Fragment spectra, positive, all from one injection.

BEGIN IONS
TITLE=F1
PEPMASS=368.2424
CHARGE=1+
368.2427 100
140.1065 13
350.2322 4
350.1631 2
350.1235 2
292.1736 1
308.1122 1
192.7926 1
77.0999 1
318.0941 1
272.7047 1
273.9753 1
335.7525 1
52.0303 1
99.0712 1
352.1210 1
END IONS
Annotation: Ion formula probably C20H34NO5+. Observed at 232 s.
Annotated peaks: 368.2427 C20H34NO5+ (precursor); 140.1065 C8H14NO+

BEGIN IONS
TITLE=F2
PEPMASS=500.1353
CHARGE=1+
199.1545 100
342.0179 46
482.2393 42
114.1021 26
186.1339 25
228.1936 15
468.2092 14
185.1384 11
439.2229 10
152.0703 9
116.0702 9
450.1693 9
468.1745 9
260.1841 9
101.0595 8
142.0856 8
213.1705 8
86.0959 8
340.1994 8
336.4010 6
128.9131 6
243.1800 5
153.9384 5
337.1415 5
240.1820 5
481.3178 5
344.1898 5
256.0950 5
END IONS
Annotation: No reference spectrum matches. No confident formula. Low-mass fragments fit 152.0703 C8H10NO2+, 142.0856 C7H12NO2+, 116.0702 C5H10NO2+, 114.1021 C5H12N3+, 101.0595 C5H9O2+, 86.0959 C5H12N+. Observed at 237 s.

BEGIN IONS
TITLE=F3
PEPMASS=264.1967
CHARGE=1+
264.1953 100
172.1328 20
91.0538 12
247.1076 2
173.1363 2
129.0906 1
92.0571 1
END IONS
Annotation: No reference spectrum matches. No confident formula. Low-mass fragments fit 172.1328 C9H18NO2+, 129.0906 C7H13O2+, 91.0538 C7H7+. Observed at 250 s.

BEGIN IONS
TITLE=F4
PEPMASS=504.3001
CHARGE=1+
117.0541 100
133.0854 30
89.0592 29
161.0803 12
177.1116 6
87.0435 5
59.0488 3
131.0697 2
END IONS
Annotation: [M+NH4]+ of C21H42O12, probably COC(=O)COCCOCCOCCOCCOCCOCCOCCOCCOCCO. Class: Carboxylic acids and derivatives. Observed at 255 s.
Structure candidates for C21H42O12 [M+NH4]+, most likely first: COC(=O)COCCOCCOCCOCCOCCOCCOCCOCCOCCO 0.79; none of these 0.21
Annotated peaks: 177.1116 C8H17O4+; 161.0803 C7H13O4+; 133.0854 C6H13O3+; 117.0541 C5H9O3+; 89.0592 C4H9O2+; 87.0435 C4H7O2+

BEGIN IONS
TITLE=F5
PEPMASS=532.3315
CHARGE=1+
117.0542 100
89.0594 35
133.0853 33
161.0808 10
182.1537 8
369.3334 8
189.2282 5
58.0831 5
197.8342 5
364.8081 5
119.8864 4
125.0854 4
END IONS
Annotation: Likely formula C23H46O12 ([M+NH4]+, ion C23H50NO12+). Class: Carboxylic acids and derivatives. Observed at 255 s.
Structure candidates for C23H46O12 [M+NH4]+, most likely first: CCOCCOCCOCCOCCOCCOCCOCCOCCOCCOCC(=O)OC 0.30; none of these 0.70
Annotated peaks: 182.1537 C11H20NO+; 161.0808 C7H13O4+; 133.0853 C6H13O3+; 117.0542 C5H9O3+; 89.0594 C4H9O2+

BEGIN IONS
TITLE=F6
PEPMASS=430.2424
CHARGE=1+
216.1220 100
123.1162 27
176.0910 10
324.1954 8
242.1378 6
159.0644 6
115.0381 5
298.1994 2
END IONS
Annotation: [M+H]+ of C21H35NO8, probably COC(=O)CCC(=O)OCCN1C(C)(C)CC(OC(=O)CCC(=O)OC)CC1(C)C. Class: Carboxylic acids and derivatives. Observed at 261 s.
Structure candidates for C21H35NO8 [M+H]+, most likely first: COC(=O)CCC(=O)OCCN1C(C)(C)CC(OC(=O)CCC(=O)OC)CC1(C)C 0.76; none of these 0.24
Annotated peaks: 242.1378 C12H20NO4+; 216.1220 C10H18NO4+; 176.0910 C7H14NO4+; 159.0644 C7H11O4+; 123.1162 C9H15+; 115.0381 C5H7O3+

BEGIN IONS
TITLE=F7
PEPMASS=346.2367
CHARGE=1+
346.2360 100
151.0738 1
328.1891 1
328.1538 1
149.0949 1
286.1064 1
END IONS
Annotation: Ion formula probably C21H32NO3+. Observed at 264 s.

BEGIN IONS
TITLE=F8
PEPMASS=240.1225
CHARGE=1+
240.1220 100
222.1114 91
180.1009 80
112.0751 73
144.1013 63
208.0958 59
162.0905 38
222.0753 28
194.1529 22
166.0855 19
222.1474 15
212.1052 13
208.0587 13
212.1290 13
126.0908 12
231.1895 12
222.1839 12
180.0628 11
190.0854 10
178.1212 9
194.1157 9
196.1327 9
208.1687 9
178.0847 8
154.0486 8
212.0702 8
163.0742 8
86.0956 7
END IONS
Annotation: Ion formula probably C12H18NO4+. May be an in-source fragment. Observed at 264 s.
Annotated peaks: 240.1220 C12H18NO4+ (precursor); 222.1114 C12H16NO3+; 208.0958 C11H14NO3+; 196.1327 C11H18NO2+; 190.0854 C11H12NO2+; 180.1009 C10H14NO2+; 178.1212 C11H16NO+; 178.0847 C10H12NO2+; 166.0855 C9H12NO2+; 163.0742 C10H11O2+; 162.0905 C10H12NO+; 154.0486 C7H8NO3+; 144.1013 C7H14NO2+; 126.0908 C7H12NO+; 112.0751 C6H10NO+; 86.0956 C5H12N+

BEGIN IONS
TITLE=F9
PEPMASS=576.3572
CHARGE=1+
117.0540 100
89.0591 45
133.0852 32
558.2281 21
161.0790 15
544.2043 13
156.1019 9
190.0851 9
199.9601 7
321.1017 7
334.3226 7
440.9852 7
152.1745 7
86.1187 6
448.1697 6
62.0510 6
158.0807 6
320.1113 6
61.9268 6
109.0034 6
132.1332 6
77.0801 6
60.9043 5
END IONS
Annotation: Likely formula C25H50O13 ([M+NH4]+, ion C25H54NO13+). Class: Carboxylic acids and derivatives. A better scan would help confirm this. Observed at 266 s.
Structure candidates for C25H50O13 [M+NH4]+, most likely first: CCOCCOCCOCCOCCOCCOCCOCCOCCOCCOCCOCC(=O)OC 0.26; CCOC(=O)CCOCCOCCOCCOCCOCCOCCOCCOCCOCCOCCO 0.05; none of these 0.69
Annotated peaks: 321.1017 C9H21O12+; 190.0851 C11H12NO2+; 158.0807 C7H12NO3+; 156.1019 C8H14NO2+; 133.0852 C6H13O3+; 117.0540 C5H9O3+; 89.0591 C4H9O2+

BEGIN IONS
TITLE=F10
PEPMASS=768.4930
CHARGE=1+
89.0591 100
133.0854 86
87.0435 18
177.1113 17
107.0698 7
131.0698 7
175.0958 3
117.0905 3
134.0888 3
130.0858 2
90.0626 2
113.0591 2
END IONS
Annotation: Likely formula C34H70O17 ([M+NH4]+, ion C34H74NO17+). Class: Organooxygen compounds. Observed at 267 s.
Structure candidates for C34H70O17 [M+NH4]+, most likely first: CCC(CO)(COCCOCCOCCOCCOCCOCCOCCO)COCCOCCOCCOCCOCCOCCOCCO (in silico) 0.07; CCC(COCCOCCOCCOCCO)(COCCOCCOCCOCCOCCO)COCCOCCOCCOCCOCCO (in silico) 0.04; none of these 0.89
Annotated peaks: 177.1113 C8H17O4+; 133.0854 C6H13O3+; 131.0698 C6H11O3+; 107.0698 C4H11O3+; 89.0591 C4H9O2+; 87.0435 C4H7O2+

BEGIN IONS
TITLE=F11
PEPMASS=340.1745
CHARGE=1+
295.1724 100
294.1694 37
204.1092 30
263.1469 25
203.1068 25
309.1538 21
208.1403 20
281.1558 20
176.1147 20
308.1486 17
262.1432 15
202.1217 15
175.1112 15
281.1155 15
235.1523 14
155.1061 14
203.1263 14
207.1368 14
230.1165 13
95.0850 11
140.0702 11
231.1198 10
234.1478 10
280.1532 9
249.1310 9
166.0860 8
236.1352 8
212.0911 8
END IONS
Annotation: Composition C17H26NO6+; not identified further. A better scan would help confirm this. Observed at 276 s.

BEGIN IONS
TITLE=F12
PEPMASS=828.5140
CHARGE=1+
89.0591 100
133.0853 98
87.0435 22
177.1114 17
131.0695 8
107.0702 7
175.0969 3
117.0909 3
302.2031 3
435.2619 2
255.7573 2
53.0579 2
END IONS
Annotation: [M+NH4]+ of C36H74O19; best candidate, uncertain: OCCOCCOCCOCCOCCOCCOCCOCCOCCOCCOCCOCCOCCOCCOCCOCCOCCOCCO. Class: Organooxygen compounds. Observed at 278 s.
Structure candidates for C36H74O19 [M+NH4]+, most likely first: OCCOCCOCCOCCOCCOCCOCCOCCOCCOCCOCCOCCOCCOCCOCCOCCOCCOCCO 0.70; none of these 0.30
Annotated peaks: 177.1114 C8H17O4+; 133.0853 C6H13O3+; 131.0695 C6H11O3+; 107.0702 C4H11O3+; 89.0591 C4H9O2+; 87.0435 C4H7O2+

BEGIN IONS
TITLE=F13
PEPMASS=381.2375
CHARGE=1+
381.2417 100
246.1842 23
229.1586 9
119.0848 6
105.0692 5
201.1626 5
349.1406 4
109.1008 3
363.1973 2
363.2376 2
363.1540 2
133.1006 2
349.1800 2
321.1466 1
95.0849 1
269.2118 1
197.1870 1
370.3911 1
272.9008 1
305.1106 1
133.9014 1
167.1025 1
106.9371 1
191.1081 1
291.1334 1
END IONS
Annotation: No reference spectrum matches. No confident formula. Low-mass fragments fit 133.1006 C10H13+, 119.0848 C9H11+, 109.1008 C8H13+, 105.0692 C8H9+, 95.0849 C7H11+. Observed at 279 s.

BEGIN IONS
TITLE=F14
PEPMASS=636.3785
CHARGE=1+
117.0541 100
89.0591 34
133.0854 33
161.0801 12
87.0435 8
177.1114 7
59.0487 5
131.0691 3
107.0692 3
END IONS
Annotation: [M+NH4]+ of C27H54O15, probably COC(=O)COCCOCCOCCOCCOCCOCCOCCOCCOCCOCCOCCOCCO. Class: Carboxylic acids and derivatives. Observed at 281 s.
Structure candidates for C27H54O15 [M+NH4]+, most likely first: COC(=O)COCCOCCOCCOCCOCCOCCOCCOCCOCCOCCOCCOCCO 0.73; O=C(O)CCOCCOCCOCCOCCOCCOCCOCCOCCOCCOCCOCCOCCO 0.06; none of these 0.21
Annotated peaks: 177.1114 C8H17O4+; 161.0801 C7H13O4+; 133.0854 C6H13O3+; 117.0541 C5H9O3+; 89.0591 C4H9O2+; 87.0435 C4H7O2+; 59.0487 C3H7O+

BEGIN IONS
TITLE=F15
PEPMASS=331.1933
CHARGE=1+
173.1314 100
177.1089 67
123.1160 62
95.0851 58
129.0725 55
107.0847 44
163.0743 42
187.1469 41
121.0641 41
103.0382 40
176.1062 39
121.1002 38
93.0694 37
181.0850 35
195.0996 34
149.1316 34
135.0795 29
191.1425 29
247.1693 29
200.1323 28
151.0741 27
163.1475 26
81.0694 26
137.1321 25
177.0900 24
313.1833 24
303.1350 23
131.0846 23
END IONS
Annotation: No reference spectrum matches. No confident formula. Mass differences fit H2O to 313.1833. Low-mass fragments fit 173.1314 C13H17+, 163.1475 C12H19+, 149.1316 C11H17+, 137.1321 C10H17+, 131.0846 C10H11+, 123.1160 C9H15+, 121.1002 C9H13+, 121.0641 C8H9O+, 107.0847 C8H11+, 103.0382 C4H7O3+, 95.0851 C7H11+, 93.0694 C7H9+, 81.0694 C6H9+. Observed at 283 s.

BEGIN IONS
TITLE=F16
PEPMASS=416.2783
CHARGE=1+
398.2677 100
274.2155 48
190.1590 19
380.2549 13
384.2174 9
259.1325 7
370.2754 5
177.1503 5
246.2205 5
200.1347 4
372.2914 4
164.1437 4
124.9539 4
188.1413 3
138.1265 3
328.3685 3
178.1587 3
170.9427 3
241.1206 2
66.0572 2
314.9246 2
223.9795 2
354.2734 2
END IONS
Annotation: Likely formula C25H37NO4 ([M+H]+, ion C25H38NO4+). Observed at 286 s.
Structure candidates for C25H37NO4 [M+H]+, most likely first: Cytochrysin B, CC1=CC2C=C(C)C(C)C3C(CC(C)C)NC(=O)C23OC(=O)C=CC(O)CC(C)C1 0.07; Phomacin C, CC1=CC2C=C(C)C(C)C3C(CC(C)C)NC(=O)C23C(=O)C=CC(O)CC(CO)C1 0.05; none of these 0.88
Annotated peaks: 398.2677 C25H36NO3+; 274.2155 C18H28NO+; 259.1325 C16H19O3+; 246.2205 C17H28N+; 190.1590 C13H20N+; 164.1437 C11H18N+

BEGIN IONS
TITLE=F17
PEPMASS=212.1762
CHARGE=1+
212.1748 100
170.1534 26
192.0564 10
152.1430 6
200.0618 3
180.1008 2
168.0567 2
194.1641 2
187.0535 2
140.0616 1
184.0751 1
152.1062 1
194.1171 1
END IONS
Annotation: Ion formula probably C11H22N3O+. Observed at 289 s.
Annotated peaks: 212.1748 C11H22N3O+ (precursor); 194.1641 C11H20N3+; 170.1534 C10H20NO+; 152.1430 C10H18N+

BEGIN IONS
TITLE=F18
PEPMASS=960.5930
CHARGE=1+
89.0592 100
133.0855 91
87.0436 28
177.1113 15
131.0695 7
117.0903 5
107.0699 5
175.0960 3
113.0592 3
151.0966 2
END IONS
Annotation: [M+NH4]+ of C42H86O22, probably OCCOCCOCCOCCOCCOCCOCCOCCOCCOCCOCCOCCOCCOCCOCCOCCOCCOCCOCCOCCOCCO. Class: Organooxygen compounds. Observed at 293 s.
Structure candidates for C42H86O22 [M+NH4]+, most likely first: OCCOCCOCCOCCOCCOCCOCCOCCOCCOCCOCCOCCOCCOCCOCCOCCOCCOCCOCCOCCOCCO 0.77; none of these 0.23
Annotated peaks: 177.1113 C8H17O4+; 133.0855 C6H13O3+; 131.0695 C6H11O3+; 117.0903 C6H13O2+; 107.0699 C4H11O3+; 89.0592 C4H9O2+; 87.0436 C4H7O2+

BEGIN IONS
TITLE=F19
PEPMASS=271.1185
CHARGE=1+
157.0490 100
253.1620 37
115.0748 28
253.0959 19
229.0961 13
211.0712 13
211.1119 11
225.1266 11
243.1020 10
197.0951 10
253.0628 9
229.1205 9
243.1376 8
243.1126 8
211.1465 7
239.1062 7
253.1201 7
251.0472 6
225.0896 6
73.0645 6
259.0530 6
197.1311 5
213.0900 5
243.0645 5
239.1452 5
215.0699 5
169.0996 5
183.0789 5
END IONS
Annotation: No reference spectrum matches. No confident formula. Low-mass fragments fit 157.0490 C7H9O4+, 115.0748 C6H11O2+, 73.0645 C4H9O+. Observed at 295 s.

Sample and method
Acquired on: Q Exactive
Run type: standard
Project: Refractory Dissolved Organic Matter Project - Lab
